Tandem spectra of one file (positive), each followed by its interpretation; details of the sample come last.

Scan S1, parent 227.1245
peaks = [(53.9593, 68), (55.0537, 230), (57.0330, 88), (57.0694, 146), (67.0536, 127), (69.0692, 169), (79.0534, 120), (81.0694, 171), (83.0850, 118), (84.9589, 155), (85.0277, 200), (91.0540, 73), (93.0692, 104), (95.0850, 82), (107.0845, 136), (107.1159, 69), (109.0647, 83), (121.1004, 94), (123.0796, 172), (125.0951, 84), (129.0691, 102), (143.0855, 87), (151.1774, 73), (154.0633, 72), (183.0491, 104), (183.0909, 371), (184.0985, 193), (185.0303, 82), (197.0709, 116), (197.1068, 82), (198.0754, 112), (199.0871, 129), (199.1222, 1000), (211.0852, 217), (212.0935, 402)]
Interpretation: By mass alone: 83.0850 C6H11+, 69.0692 C5H9+, 57.0694 C4H9+, 57.0330 C3H5O+, 55.0537 C4H7+. It comes off at 729 s.

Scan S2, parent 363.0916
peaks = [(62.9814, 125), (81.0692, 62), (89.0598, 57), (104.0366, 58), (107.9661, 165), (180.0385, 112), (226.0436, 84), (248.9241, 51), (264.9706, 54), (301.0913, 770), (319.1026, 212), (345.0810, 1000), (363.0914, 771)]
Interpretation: Precursor loses H2O to 345.0810. By mass alone: 81.0692 C6H9+. Ranked ion formulas (unconfirmed): C15H23O6S2+, score 0.18; C15H15N4O7+, score 0.10. It comes off at 729 s.

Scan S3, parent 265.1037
peaks = [(55.0538, 436, "C4H7+"), (56.9644, 76), (57.0695, 231, "C4H9+"), (67.0537, 292, "C5H7+"), (69.0327, 78, "C4H5O+"), (69.0693, 412, "C5H9+"), (71.0487, 133, "C4H7O+"), (71.0851, 151, "C5H11+"), (79.0536, 210, "C6H7+"), (81.0693, 442, "C6H9+"), (83.0849, 314, "C6H11+"), (84.9593, 118), (85.0279, 172, "C4H5O2+"), (91.0535, 84, "C7H7+"), (93.0692, 237, "C7H9+"), (95.0848, 435, "C7H11+"), (97.0643, 101, "C6H9O+"), (97.1005, 175, "C7H13+"), (98.9745, 202), (105.0694, 153, "C8H9+"), (107.0850, 171, "C8H11+"), (109.1001, 130, "C8H13+"), (116.9856, 92), (121.1003, 197, "C9H13+"), (135.1156, 100, "C10H15+"), (144.9795, 84), (158.9960, 148), (170.9965, 92), (265.1034, 1000, "C12H18NaO5+ (precursor)")]
Interpretation: Best ion formula, uncertain: C12H18NaO5+. (p = 0.72). It comes off at 730 s.

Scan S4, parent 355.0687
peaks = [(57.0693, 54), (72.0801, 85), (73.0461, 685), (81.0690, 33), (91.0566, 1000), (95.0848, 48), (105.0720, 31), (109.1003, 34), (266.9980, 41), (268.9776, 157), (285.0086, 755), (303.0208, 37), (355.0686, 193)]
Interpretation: Reads as siloxane background ion. (p = 0.95). It comes off at 731 s.

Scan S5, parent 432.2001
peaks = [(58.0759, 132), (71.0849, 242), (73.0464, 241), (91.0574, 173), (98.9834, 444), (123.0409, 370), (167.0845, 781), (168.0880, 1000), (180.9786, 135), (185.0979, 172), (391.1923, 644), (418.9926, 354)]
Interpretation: The ion is C23H30NO7+. A better scan would help confirm this. Much of the strong signal is not assigned to this ion. It comes off at 731 s.

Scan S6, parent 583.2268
peaks = [(56.0490, 61, "C3H6N+"), (82.0645, 31), (85.0276, 33), (100.0749, 358, "C5H10NO+"), (151.0744, 43, "C9H11O2+"), (180.1009, 113, "C10H14NO2+"), (184.0750, 39), (194.0954, 72, "C14H12N+"), (196.0748, 81, "C13H10NO+"), (206.1164, 96, "C12H16NO2+"), (210.0902, 47, "C14H12NO+"), (222.0902, 569, "C15H12NO+"), (224.1270, 371, "C12H18NO3+"), (283.1429, 272, "C17H19N2O2+"), (325.1539, 32), (407.1952, 1000), (449.2048, 50, "C26H29N2O5+"), (583.2274, 262, "C30H35N2O10+ (precursor)")]
Interpretation: Ion C30H35N2O10+, likely [M+H]+ of C30H34N2O10; structure open. (p = 0.98). It comes off at 731 s.
Possible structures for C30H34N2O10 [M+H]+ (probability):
- COc1ccccc1OCCNCC(COc1cccc2[nH]c3ccccc3c12)OC1OC(C(=O)O)C(O)C(O)C1O: 30%
- COc1ccccc1OCCN(CC(O)COc1cccc2[nH]c3ccccc3c12)C1OC(C(=O)O)C(O)C(O)C1O: 24%
- COc1ccccc1OCCNCC(O)COc1cccc2c1c1ccccc1n2C1OC(C(=O)O)C(O)C(O)C1O (in silico): 4%
- COc1ccccc1OCCNCC(COC1OC(C(=O)O)C(O)C(O)C1O)Oc1cccc2[nH]c3ccccc3c12: 3%
- none of these: 39%

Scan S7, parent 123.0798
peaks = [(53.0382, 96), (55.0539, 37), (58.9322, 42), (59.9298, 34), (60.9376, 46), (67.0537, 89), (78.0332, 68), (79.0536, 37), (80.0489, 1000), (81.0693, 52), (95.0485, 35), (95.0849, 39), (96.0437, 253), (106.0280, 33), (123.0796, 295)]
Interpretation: Best ion formula, uncertain: C8H11O+. A better scan would help confirm this. It comes off at 732 s.

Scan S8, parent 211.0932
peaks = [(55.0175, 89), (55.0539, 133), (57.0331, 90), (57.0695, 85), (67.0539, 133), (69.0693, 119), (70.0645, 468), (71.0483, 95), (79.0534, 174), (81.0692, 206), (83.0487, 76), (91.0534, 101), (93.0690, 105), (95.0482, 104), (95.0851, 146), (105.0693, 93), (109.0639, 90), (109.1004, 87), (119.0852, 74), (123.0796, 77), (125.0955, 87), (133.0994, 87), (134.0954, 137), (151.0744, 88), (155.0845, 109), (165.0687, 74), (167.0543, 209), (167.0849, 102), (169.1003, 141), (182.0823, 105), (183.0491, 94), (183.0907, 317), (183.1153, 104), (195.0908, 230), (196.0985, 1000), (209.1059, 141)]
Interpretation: By mass alone: 134.0954 C9H12N+, 125.0955 C8H13O+, 109.1004 C8H13+, 95.0851 C7H11+, 83.0487 C5H7O+, 81.0692 C6H9+, 71.0483 C4H7O+, 70.0645 C4H8N+, 69.0693 C5H9+, 67.0539 C5H7+, 57.0695 C4H9+, 57.0331 C3H5O+, 55.0539 C4H7+, 55.0175 C3H3O+. Possible markers: 70.0645 (proline immonium). It comes off at 732 s.

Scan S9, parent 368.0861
peaks = [(57.0697, 40), (65.0383, 54), (69.0695, 38), (81.0695, 70, "C6H9+"), (83.0852, 39), (92.0490, 1000), (93.0524, 490), (94.0646, 36), (95.0851, 93, "C7H11+"), (107.0851, 36), (109.1007, 79, "C8H13+"), (121.1006, 36), (122.0595, 497), (123.0629, 331), (133.1007, 35), (135.1163, 59), (138.0537, 66, "C7H8NO2+ from *c1nccc(OC)c1OC"), (139.0577, 42), (140.0701, 205), (141.0734, 122), (147.1163, 108), (149.1320, 34), (152.0700, 566), (153.0734, 507), (161.1319, 78), (170.0807, 80), (171.0839, 74), (175.1477, 36), (184.0421, 483), (184.0963, 58), (185.0456, 480, "C11H7NO2+•"), (185.0993, 43), (186.0547, 60), (321.0860, 37), (335.1026, 47), (336.1096, 89)]
Interpretation: Likely Pantoprazole sulfide, COc1ccnc(CSc2nc3ccc(OC(F)F)cc3[nH]2)c1OC (C16H15F2N3O3S, [M+H]+). (p = 0.78). It comes off at 732 s.
Possible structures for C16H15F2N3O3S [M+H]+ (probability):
- Pantoprazole sulfide, COc1ccnc(CSc2nc3ccc(OC(F)F)cc3[nH]2)c1OC: 78%
- none of these: 22%

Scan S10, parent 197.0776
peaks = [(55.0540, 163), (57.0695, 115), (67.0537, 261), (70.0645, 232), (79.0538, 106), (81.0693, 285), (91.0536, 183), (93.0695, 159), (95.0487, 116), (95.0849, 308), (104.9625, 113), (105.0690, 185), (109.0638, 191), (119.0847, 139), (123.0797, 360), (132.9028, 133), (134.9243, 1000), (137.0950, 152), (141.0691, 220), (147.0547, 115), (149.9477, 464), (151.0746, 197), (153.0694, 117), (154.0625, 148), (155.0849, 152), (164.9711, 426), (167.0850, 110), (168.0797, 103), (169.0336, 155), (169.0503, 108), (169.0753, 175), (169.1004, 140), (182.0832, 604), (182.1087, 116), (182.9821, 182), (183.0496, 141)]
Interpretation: By mass alone: 95.0849 C7H11+, 81.0693 C6H9+, 67.0537 C5H7+, 57.0695 C4H9+, 55.0540 C4H7+. It comes off at 733 s.

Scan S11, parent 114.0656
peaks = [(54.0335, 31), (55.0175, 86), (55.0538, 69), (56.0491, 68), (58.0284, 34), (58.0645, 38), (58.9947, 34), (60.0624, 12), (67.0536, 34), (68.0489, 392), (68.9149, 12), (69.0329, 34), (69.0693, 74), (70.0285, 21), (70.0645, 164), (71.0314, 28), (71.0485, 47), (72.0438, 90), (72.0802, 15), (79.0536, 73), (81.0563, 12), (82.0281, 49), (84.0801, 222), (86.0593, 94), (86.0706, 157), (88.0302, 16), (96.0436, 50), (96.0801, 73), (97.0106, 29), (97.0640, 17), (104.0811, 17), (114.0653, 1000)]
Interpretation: Ion C4H8N3O+, likely [M+H]+ of C4H7N3O; structure open. It comes off at 734 s.

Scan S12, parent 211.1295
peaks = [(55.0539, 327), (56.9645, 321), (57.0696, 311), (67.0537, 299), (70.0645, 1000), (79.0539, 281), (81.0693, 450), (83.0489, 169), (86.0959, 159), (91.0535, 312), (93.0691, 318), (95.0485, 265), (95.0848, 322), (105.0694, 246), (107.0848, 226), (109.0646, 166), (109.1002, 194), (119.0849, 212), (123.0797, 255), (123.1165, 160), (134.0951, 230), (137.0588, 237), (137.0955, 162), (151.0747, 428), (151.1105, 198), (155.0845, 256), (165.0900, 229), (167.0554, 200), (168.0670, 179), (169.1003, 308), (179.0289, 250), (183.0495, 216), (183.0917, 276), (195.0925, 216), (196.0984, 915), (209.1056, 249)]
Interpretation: By mass alone: 165.0900 C10H13O2+, 151.0747 C9H11O2+, 137.0955 C9H13O+, 137.0588 C8H9O2+, 134.0951 C9H12N+, 86.0959 C5H12N+, 57.0696 C4H9+, 55.0539 C4H7+. Possible markers: 86.0959 (leucine or isoleucine immonium). It comes off at 734 s.

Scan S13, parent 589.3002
peaks = [(103.9744, 65), (111.1144, 48), (285.1220, 73, "C16H17N2O3+"), (297.1206, 99, "C17H17N2O3+"), (343.1640, 1000, "C19H23N2O4+"), (346.1882, 89, "C22H24N3O+"), (348.2048, 83, "C22H26N3O+"), (390.3831, 57), (392.1975, 91, "C28H26NO+"), (408.2841, 53), (464.2159, 408), (465.2242, 147, "C28H33O6+"), (562.1229, 173), (589.3061, 449)]
Interpretation: [M+H]+ of C33H40N4O6; best candidate, uncertain: C=CC1=C(C)C(CC2=NC(=Cc3[nH]c(CC4NC(=O)C(C)=C4CC)c(C)c3CCC(=O)O)C(CCC(=O)O)=C2C)NC1=O. Likely class: Tetrapyrroles and derivatives. (p = 0.53). It comes off at 734 s.
Possible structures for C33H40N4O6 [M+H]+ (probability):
- C=CC1=C(C)C(CC2=NC(=Cc3[nH]c(CC4NC(=O)C(C)=C4CC)c(C)c3CCC(=O)O)C(CCC(=O)O)=C2C)NC1=O: 53%
- none of these: 47%

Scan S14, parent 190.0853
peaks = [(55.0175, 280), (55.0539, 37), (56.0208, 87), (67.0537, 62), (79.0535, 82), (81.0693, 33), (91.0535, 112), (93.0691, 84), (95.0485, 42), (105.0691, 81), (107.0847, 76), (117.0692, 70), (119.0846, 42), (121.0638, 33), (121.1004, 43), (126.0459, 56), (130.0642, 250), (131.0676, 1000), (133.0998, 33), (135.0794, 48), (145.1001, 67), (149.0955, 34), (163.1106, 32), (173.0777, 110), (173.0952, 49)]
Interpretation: The ion is C11H12NO2+. Possibly formed in the source. Much of the strong signal is not assigned to this ion. It comes off at 735 s.

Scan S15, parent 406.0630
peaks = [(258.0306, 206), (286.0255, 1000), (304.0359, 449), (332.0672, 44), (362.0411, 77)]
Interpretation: [M+Na]+ of C16H15F2N3O4S; best candidate, uncertain: Pantoprazole, COc1ccnc(CS(=O)c2nc3cc(OC(F)F)ccc3[nH]2)c1OC. A better scan would help confirm this. (p = 0.60). It comes off at 735 s.
Possible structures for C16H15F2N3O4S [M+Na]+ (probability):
- Pantoprazole, COc1ccnc(CS(=O)c2nc3cc(OC(F)F)ccc3[nH]2)c1OC: 60%
- COc1ccnc(CS(=O)c2nc3ccc(C(O)(F)F)cc3[nH]2)c1OC: 9%
- COc1ccnc(CS(=O)c2nc3c(F)c(OC)ccc3n2F)c1OC: 4%
- COc1cnc(CS(=O)c2nc3ccc(OC(F)F)cc3[nH]2)cc1OC: 3%
- none of these: 24%

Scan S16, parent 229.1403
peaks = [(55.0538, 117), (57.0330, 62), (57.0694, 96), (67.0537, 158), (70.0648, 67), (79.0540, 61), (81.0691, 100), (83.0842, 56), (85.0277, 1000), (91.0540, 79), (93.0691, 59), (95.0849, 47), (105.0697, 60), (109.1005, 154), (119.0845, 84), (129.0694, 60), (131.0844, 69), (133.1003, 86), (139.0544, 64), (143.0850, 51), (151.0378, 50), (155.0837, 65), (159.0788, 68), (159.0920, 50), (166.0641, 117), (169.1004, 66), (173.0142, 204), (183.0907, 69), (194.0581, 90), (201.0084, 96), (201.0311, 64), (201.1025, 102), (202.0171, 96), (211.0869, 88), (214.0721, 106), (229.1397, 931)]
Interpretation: By mass alone: 70.0648 C4H8N+, 57.0694 C4H9+. It comes off at 736 s.

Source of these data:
Species: Homo sapiens
Acquired on: Orbitrap Fusion Lumos
Study design: Reference plasma materials (RM 8231 Frozen Human Plasma Suite and SRM 1950) were analysed by LC-MS metabolomics for quality assurance. The suite has several plasma materials measured in replicate, with experimental blanks.
Method: C18 HSS T3, positive mode
Extract: cold ethanol protein precipitation
Group: suite 1 material C
Material: plasma (NIST RM 8231 suite)
Study: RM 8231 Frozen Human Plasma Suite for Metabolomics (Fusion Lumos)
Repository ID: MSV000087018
